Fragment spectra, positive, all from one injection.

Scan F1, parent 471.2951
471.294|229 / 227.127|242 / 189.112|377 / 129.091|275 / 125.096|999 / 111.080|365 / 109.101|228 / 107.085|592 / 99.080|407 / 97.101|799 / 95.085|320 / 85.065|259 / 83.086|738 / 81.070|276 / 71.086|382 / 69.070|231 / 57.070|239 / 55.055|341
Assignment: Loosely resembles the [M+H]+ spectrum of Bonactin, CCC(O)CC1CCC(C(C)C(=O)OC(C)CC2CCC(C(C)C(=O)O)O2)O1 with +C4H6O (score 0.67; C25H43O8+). Candidate ion formulas, none certain: C25H43O8+ (score 0.53, explains 100%). Under C25H43O8+: fragments: 227.127 C12H19O4+, 189.112 C9H17O4+, 129.091 C7H13O2+, 111.080 C7H11O+, 109.101 C8H13+, 107.085 C8H11+, 99.080 C6H11O+, 97.101 C7H13+, 95.085 C7H11+, 85.065 C5H9O+, 83.086 C6H11+, 81.070 C6H9+, 71.086 C5H11+, 69.070 C5H9+, 57.070 C4H9+, 55.055 C4H7+. Retention time: 373 s.

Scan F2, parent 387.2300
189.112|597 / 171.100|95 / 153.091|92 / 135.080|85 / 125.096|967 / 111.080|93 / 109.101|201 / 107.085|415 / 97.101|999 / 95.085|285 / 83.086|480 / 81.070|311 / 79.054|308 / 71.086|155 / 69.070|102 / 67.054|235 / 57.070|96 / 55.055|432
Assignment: Candidate ion formulas, none certain: C19H35N2O4S+ (score 0.48, explains 90%). Fragments with one fitting formula: 111.080 C7H11O+, 109.101 C8H13+, 107.085 C8H11+, 97.101 C7H13+, 95.085 C7H11+, 83.086 C6H11+, 81.070 C6H9+, 79.054 C6H7+, 71.086 C5H11+, 69.070 C5H9+, 67.054 C5H7+, 57.070 C4H9+. Retention time: 375 s.

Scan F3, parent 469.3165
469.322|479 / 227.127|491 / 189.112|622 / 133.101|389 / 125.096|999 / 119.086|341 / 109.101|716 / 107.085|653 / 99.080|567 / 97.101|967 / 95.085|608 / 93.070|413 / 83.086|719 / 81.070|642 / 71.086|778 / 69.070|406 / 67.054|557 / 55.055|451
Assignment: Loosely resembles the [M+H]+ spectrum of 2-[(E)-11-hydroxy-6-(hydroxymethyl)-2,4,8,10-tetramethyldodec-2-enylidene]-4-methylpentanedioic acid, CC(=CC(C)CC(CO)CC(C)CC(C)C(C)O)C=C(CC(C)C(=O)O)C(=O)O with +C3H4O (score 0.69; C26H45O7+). Candidate ion formulas, none certain: C26H45O7+ (score 0.31, explains 91%); C27H41N4O3+ (score 0.09, explains 90%). Fragments with one fitting formula: 133.101 C10H13+, 119.086 C9H11+, 109.101 C8H13+, 107.085 C8H11+, 99.080 C6H11O+, 97.101 C7H13+, 95.085 C7H11+, 93.070 C7H9+, 83.086 C6H11+, 81.070 C6H9+, 71.086 C5H11+, 69.070 C5H9+, 67.054 C5H7+. Retention time: 378 s.

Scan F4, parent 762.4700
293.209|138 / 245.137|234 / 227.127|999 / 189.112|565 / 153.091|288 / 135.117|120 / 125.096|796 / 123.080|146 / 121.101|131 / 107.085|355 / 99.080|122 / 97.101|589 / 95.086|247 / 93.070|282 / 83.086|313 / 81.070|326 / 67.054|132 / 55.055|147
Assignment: Fragments with one fitting formula: 135.117 C10H15+, 107.085 C8H11+, 99.080 C6H11O+, 97.101 C7H13+, 95.086 C7H11+, 93.070 C7H9+, 83.086 C6H11+, 81.070 C6H9+, 67.054 C5H7+, 55.055 C4H7+. Retention time: 364 s.

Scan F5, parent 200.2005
200.201|999 <C12H26NO+ precursor> / 159.117|19 / 157.101|22 / 145.101|21 / 127.112|36 <C8H15O+ (loss of C4H11N)> / 116.107|34 <C6H14NO+ (loss of C6H12)> / 109.101|19 <C8H13+ (loss of C4H13NO)> / 107.085|16 <C8H11+ (loss of C4H15NO)> / 102.091|116 <C5H12NO+ (loss of C7H14)> / 89.060|15 / 88.076|191 <C4H10NO+> / 83.086|21 <C6H11+> / 74.097|25 <C4H12N+> / 74.060|45 <C3H8NO+> / 71.086|34 <C5H11+> / 67.054|17 <C5H7+> / 57.070|180 <C4H9+> / 57.034|24 <C3H5O+>
Assignment: [M+H]+ of C12H25NO; probably Dodecanamide, CCCCCCCCCCCC(N)=O or a near isomer. Class: Fatty Acyls. (p = 0.74). Retention time: 358 s.
Possible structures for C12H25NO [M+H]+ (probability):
  Dodecanamide, CCCCCCCCCCCC(N)=O: 74%
  something else: 26%

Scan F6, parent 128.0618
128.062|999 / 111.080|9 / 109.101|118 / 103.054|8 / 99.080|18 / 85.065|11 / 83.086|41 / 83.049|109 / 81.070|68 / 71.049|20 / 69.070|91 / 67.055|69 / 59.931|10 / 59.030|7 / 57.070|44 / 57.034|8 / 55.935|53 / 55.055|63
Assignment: Fragments with one fitting formula: 67.055 C5H7+. Retention time: 367 s.

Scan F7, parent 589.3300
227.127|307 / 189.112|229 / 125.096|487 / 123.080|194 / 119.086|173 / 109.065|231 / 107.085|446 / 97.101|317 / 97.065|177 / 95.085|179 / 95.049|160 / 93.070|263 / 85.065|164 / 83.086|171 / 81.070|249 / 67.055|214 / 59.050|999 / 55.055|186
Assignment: Candidate ion formulas, none certain: C40H45O4+ (score 0.69, explains 91%). If right, neutral C40H44O4, [M+H]+. Under C40H45O4+: fragment formulas: 227.127 C12H19O4+, 189.112 C9H17O4+, 119.086 C9H11+, 109.065 C7H9O+, 107.085 C8H11+, 97.101 C7H13+, 97.065 C6H9O+, 95.085 C7H11+, 95.049 C6H7O+, 93.070 C7H9+, 85.065 C5H9O+, 83.086 C6H11+, 81.070 C6H9+, 67.055 C5H7+, 59.050 C3H7O+, 55.055 C4H7+. Retention time: 355 s.

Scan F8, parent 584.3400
287.163|191 <C18H23O3+> / 259.169|184 <C17H23O2+> / 245.138|212 <C12H21O5+> / 227.128|999 <C12H19O4+> / 221.117|205 <C13H17O3+> / 189.111|276 <C9H17O4+> / 153.091|170 <C9H13O2+> / 125.096|458 / 119.086|135 <C9H11+> / 109.101|173 <C8H13+> / 107.085|179 <C8H11+> / 97.101|308 <C7H13+> / 95.086|136 <C7H11+> / 93.070|224 <C7H9+> / 85.065|245 <C5H9O+> / 81.070|139 <C6H9+> / 67.054|181 <C5H7+> / 55.055|173 <C4H7+>
Assignment: Likely formula C30H46O10 ([M+NH4]+, ion C30H50NO10+). (p = 0.78). Retention time: 373 s.

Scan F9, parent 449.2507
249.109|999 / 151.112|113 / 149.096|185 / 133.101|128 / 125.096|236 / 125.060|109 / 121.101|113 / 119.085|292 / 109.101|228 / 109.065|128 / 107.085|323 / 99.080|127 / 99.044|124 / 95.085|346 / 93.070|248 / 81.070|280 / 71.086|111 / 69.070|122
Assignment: Candidate ion formulas, none certain: C23H38NaO7+ (score 0.11, explains 100%). Fragments with one fitting formula: 151.112 C10H15O+, 149.096 C10H13O+, 133.101 C10H13+, 125.060 C7H9O2+, 119.085 C9H11+, 109.101 C8H13+, 109.065 C7H9O+, 107.085 C8H11+, 99.080 C6H11O+, 99.044 C5H7O2+, 95.085 C7H11+, 93.070 C7H9+, 81.070 C6H9+, 71.086 C5H11+, 69.070 C5H9+. Retention time: 381 s.

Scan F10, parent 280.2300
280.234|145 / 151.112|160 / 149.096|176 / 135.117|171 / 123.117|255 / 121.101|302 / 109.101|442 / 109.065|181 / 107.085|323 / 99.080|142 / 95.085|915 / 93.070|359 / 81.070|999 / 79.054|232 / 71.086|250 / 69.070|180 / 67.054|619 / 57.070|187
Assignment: Fragments with one fitting formula: 79.054 C6H7+, 71.086 C5H11+, 69.070 C5H9+, 67.054 C5H7+, 57.070 C4H9+. Retention time: 378 s.

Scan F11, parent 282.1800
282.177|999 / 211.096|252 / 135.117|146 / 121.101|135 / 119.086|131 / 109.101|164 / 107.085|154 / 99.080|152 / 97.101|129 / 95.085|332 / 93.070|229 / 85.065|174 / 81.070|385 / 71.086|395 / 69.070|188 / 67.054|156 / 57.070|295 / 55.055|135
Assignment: Candidate ion formulas, none certain: C14H24N3O3+ (score 0.27, explains 88%). Fragments with one fitting formula: 135.117 C10H15+, 119.086 C9H11+, 109.101 C8H13+, 107.085 C8H11+, 99.080 C6H11O+, 97.101 C7H13+, 95.085 C7H11+, 93.070 C7H9+, 85.065 C5H9O+, 81.070 C6H9+, 71.086 C5H11+, 69.070 C5H9+, 67.054 C5H7+, 55.055 C4H7+. Retention time: 384 s.

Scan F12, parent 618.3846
583.346|95 <C31H51O10+ (loss of H2O + NH3)> / 415.232|186 <C21H35O8+> / 413.253|429 <C22H37O7+> / 397.221|305 <C21H33O7+> / 227.128|999 <C12H19O4+> / 189.112|508 <C9H17O4+> / 187.133|181 <C10H19O3+> / 171.101|134 <C9H15O3+> / 133.101|123 <C10H13+> / 125.096|597 / 123.117|290 <C9H15+> / 109.101|94 <C8H13+> / 107.085|155 <C8H11+> / 97.101|440 <C7H13+> / 93.070|110 <C7H9+> / 83.086|175 <C6H11+> / 81.070|173 <C6H9+> / 67.054|136 <C5H7+>
Assignment: Ion formula probably C31H56NO11+. Retention time: 360 s.

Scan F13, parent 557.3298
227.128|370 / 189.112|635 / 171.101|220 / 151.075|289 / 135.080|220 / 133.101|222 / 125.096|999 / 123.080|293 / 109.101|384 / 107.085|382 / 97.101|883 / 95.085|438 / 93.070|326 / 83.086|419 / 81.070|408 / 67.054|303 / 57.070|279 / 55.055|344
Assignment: Candidate ion formulas, none certain: C29H49O10+ (score 0.43, explains 100%). Fragments with one fitting formula: 171.101 C9H15O3+, 151.075 C9H11O2+, 133.101 C10H13+, 109.101 C8H13+, 107.085 C8H11+, 97.101 C7H13+, 95.085 C7H11+, 93.070 C7H9+, 83.086 C6H11+, 81.070 C6H9+, 67.054 C5H7+, 57.070 C4H9+, 55.055 C4H7+. Retention time: 370 s.

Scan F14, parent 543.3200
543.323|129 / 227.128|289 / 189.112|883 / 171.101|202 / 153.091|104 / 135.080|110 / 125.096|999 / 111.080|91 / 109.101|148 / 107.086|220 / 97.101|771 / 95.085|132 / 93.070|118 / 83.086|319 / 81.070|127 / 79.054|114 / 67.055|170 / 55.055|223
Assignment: Candidate ion formulas, none certain: C34H43N2O4+ (score 0.36, explains 100%). Fragments with one fitting formula: 111.080 C7H11O+, 109.101 C8H13+, 107.086 C8H11+, 97.101 C7H13+, 95.085 C7H11+, 93.070 C7H9+, 83.086 C6H11+, 81.070 C6H9+, 79.054 C6H7+, 67.055 C5H7+, 55.055 C4H7+. Retention time: 358 s.

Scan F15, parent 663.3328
663.333|388 <C33H52NaO12+ precursor> / 475.228|230 / 437.214|129 <C21H34NaO8+> / 249.109|999 <C12H18NaO4+> / 227.127|506 <C12H19O4+> / 211.094|208 <C9H16NaO4+> / 189.112|208 <C9H17O4+> / 163.111|143 <C11H15O+> / 135.117|96 <C10H15+> / 125.096|343 / 121.101|61 / 107.085|162 <C8H11+> / 97.101|214 <C7H13+> / 95.086|118 <C7H11+> / 93.070|91 <C7H9+> / 83.086|120 <C6H11+> / 81.070|115 <C6H9+> / 79.054|113 <C6H7+>
Assignment: Ion formula probably C33H52NaO12+. This ion alone may not settle the call. (p = 0.74). Retention time: 359 s.

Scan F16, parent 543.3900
227.127|429 <C12H19O4+> / 189.112|608 <C9H17O4+> / 147.117|237 <C11H15+> / 133.101|219 <C10H13+> / 127.112|226 <C8H15O+> / 125.096|999 / 123.117|260 <C9H15+> / 121.101|221 / 109.101|476 <C8H13+> / 107.085|353 <C8H11+> / 97.101|846 <C7H13+> / 95.085|683 <C7H11+> / 93.070|295 <C7H9+> / 83.086|520 <C6H11+> / 81.070|516 <C6H9+> / 69.070|445 <C5H9+> / 67.055|282 <C5H7+> / 55.055|338 <C4H7+>
Assignment: Ion formula probably C30H55O8+. (p = 0.56). Retention time: 382 s.

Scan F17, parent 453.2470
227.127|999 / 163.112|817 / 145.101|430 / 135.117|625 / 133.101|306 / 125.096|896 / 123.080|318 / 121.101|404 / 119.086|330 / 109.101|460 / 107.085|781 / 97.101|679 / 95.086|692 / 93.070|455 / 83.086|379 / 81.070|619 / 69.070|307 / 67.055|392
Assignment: The ion at 227.127 would be the monomer if this is a proton-bound dimer. Candidate ion formulas, none certain: C24H37O8+ (score 0.85, explains 100%). Under C24H37O8+: assigned ions: 227.127 C12H19O4+, 163.112 C11H15O+, 145.101 C11H13+, 135.117 C10H15+, 133.101 C10H13+, 119.086 C9H11+, 109.101 C8H13+, 107.085 C8H11+, 97.101 C7H13+, 95.086 C7H11+, 93.070 C7H9+, 83.086 C6H11+, 81.070 C6H9+, 69.070 C5H9+, 67.055 C5H7+. Retention time: 354 s.

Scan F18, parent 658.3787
453.247|186 <C24H37O8+> / 415.232|135 <C21H35O8+> / 397.222|245 <C21H33O7+> / 227.128|999 <C12H19O4+> / 189.112|275 <C9H17O4+> / 171.101|71 <C9H15O3+> / 163.112|268 <C11H15O+> / 153.091|65 <C9H13O2+> / 145.101|91 <C11H13+> / 135.117|142 <C10H15+> / 135.080|56 / 125.096|289 / 107.085|116 <C8H11+> / 97.101|201 <C7H13+> / 95.085|60 <C7H11+> / 93.070|58 <C7H9+> / 83.086|72 <C6H11+> / 55.055|53 <C4H7+>
Assignment: Likely formula C33H52O12 ([M+NH4]+, ion C33H56NO12+). A better scan would help confirm this. (p = 0.72). Retention time: 359 s.

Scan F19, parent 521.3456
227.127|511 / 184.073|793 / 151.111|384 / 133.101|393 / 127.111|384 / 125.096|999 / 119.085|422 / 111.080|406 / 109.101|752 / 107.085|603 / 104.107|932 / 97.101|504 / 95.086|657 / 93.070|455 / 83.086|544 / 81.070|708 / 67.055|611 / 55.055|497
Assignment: Fragments with one fitting formula: 151.111 C10H15O+, 133.101 C10H13+, 127.111 C8H15O+, 119.085 C9H11+, 111.080 C7H11O+, 109.101 C8H13+, 107.085 C8H11+, 104.107 C5H14NO+, 97.101 C7H13+, 95.086 C7H11+, 93.070 C7H9+, 83.086 C6H11+, 81.070 C6H9+, 67.055 C5H7+, 55.055 C4H7+. Retention time: 364 s.

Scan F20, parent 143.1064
143.107|111 <C8H15O2+ precursor> / 141.070|232 / 128.062|999 / 125.096|354 / 107.085|505 <C8H11+ (loss of 2 H2O)> / 103.054|139 / 97.101|303 <C7H13+ (loss of CH2O2)> / 97.065|106 <C6H9O+ (loss of C2H6O)> / 88.023|199 / 85.065|342 <C5H9O+ (loss of C3H6O)> / 84.960|157 / 83.086|164 <C6H11+ (loss of C2H4O2)> / 83.049|121 <C5H7O+ (loss of C3H8O)> / 79.018|152 / 73.065|124 <C4H9O+ (loss of C4H6O)> / 71.049|889 <C4H7O+ (loss of C4H8O)> / 69.070|158 <C5H9+ (loss of C3H6O2)> / 55.055|259 <C4H7+ (loss of C4H8O2)>
Assignment: The ion is C8H15O2+. (p = 1.00). Retention time: 368 s.

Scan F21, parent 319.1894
319.190|999 <C19H27O4+ precursor> / 301.179|393 <C19H25O3+ (loss of H2O)> / 273.182|427 / 175.111|490 <C12H15O+> / 149.096|822 <C10H13O+> / 147.117|464 <C11H15+> / 145.101|506 <C11H13+> / 135.080|495 / 125.096|455 / 121.101|477 / 119.085|550 <C9H11+> / 109.065|528 <C7H9O+> / 107.085|855 <C8H11+> / 97.065|457 <C6H9O+> / 95.086|967 <C7H11+> / 93.070|692 <C7H9+> / 81.070|888 <C6H9+> / 71.086|495 <C5H11+>
Assignment: Ion formula probably C19H27O4+. This spectrum alone may not be enough to confirm it. (p = 0.67). Retention time: 356 s.

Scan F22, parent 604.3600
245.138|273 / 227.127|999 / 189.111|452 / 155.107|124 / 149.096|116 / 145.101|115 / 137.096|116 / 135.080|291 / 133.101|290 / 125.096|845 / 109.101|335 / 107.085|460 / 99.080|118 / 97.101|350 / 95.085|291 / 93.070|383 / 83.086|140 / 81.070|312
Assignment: Candidate ion formulas, none certain: C30H55NO9P+ (score 0.65, explains 97%); C37H50NO6+ (score 0.09, explains 97%). If right, neutral C30H54NO9P, [M+H]+. Under C30H55NO9P+: peaks explained: 245.138 C12H21O5+, 227.127 C12H19O4+, 189.111 C9H17O4+, 155.107 C9H15O2+, 149.096 C10H13O+, 145.101 C11H13+, 137.096 C9H13O+, 133.101 C10H13+, 109.101 C8H13+, 107.085 C8H11+, 99.080 C6H11O+, 97.101 C7H13+, 95.085 C7H11+, 93.070 C7H9+, 83.086 C6H11+, 81.070 C6H9+. Retention time: 381 s.

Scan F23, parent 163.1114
163.112|999 <C11H15O+ precursor> / 145.101|174 <C11H13+ (loss of H2O)> / 135.116|107 <C10H15+ (loss of CO)> / 135.080|131 / 131.974|227 / 121.101|157 / 121.065|105 <C8H9O+ (loss of C3H6)> / 117.070|104 <C9H9+ (loss of C2H6O)> / 113.964|414 / 107.085|296 <C8H11+ (loss of C3H4O)> / 107.049|90 <C7H7O+ (loss of C4H8)> / 105.070|106 <C8H9+ (loss of C3H6O)> / 105.033|258 <C7H5O+ (loss of C4H10)> / 93.070|221 <C7H9+ (loss of C4H6O)> / 91.054|79 <C7H7+ (loss of C4H8O)> / 81.070|78 <C6H9+ (loss of C5H6O)> / 79.054|135 <C6H7+ (loss of C5H8O)> / 72.937|139
Assignment: The ion is C11H15O+. (p = 1.00). Retention time: 376 s.

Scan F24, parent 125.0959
125.096|999 / 120.981|70 / 116.972|58 / 107.085|416 <C8H11+ (loss of H2O)> / 102.970|150 / 97.101|114 <C7H13+ (loss of CO)> / 97.065|257 <C6H9O+ (loss of C2H4)> / 84.960|642 / 83.086|63 <C6H11+ (loss of C2H2O)> / 83.049|313 <C5H7O+ (loss of C3H6)> / 82.073|60 / 81.070|282 <C6H9+ (loss of C2H4O)> / 79.054|319 <C6H7+ (loss of C2H6O)> / 69.070|272 <C5H9+ (loss of C3H4O)> / 69.034|400 <C4H5O+ (loss of C4H8)> / 67.054|84 <C5H7+ (loss of C3H6O)> / 55.055|350 <C4H7+ (loss of C4H6O)> / 55.018|158 <C3H3O+ (loss of C5H10)>
Assignment: Likely formula C8H12O ([M+H]+, ion C8H13O+). (p = 0.76). Retention time: 359 s.
Possible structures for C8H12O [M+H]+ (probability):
  3,6-dimethylcyclohex-3-en-1-one, CC1=CCC(C)C(=O)C1: 4%
  4,5-dimethylcyclohex-3-en-1-one, CC1=CCC(=O)CC1C: 4%
  3,5-Dimethyl-2-cyclohexen-1-one, CC1=CC(=O)CC(C)C1: 3%
  something else: 89%

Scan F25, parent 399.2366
399.241|367 <C21H35O7+ precursor> / 227.128|249 <C12H19O4+> / 189.112|559 <C9H17O4+> / 173.117|233 <C9H17O3+> / 137.096|122 <C9H13O+> / 125.096|840 / 119.085|159 <C9H11+> / 111.080|127 <C7H11O+> / 109.101|999 <C8H13+> / 107.085|322 <C8H11+> / 97.101|791 <C7H13+> / 95.085|287 <C7H11+> / 83.086|322 <C6H11+> / 81.070|277 <C6H9+> / 79.054|117 <C6H7+> / 69.070|122 <C5H9+> / 67.054|665 <C5H7+> / 55.055|227 <C4H7+>
Assignment: Likely formula C21H34O7 ([M+H]+, ion C21H35O7+). A better scan would help confirm this. (p = 0.81). Retention time: 364 s.

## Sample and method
Source: Homo sapiens
Instrument: Q Exactive
Run details: extract: ethanol-water (9:1); method: C18 reverse phase, positive mode, Q Exactive; material: stool; time: visit 1; treatment: sleep restriction/sleep loss
Dataset: ONR Primary - Stool
MassIVE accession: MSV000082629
